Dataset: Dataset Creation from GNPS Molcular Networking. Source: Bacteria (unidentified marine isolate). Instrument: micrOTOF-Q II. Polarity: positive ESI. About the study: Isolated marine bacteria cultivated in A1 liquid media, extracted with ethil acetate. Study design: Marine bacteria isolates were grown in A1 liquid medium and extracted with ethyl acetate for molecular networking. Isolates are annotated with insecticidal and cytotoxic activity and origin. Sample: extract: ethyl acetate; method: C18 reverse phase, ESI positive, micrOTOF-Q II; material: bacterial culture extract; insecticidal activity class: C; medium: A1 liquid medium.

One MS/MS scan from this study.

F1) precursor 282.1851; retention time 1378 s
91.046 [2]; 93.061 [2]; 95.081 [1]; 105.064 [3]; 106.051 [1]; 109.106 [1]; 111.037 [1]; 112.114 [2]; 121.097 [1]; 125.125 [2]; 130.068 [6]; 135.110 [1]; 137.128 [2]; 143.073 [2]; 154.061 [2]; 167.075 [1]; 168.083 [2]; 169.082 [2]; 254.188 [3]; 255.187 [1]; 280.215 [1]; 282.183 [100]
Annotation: Ion formula probably C19H24NO+.
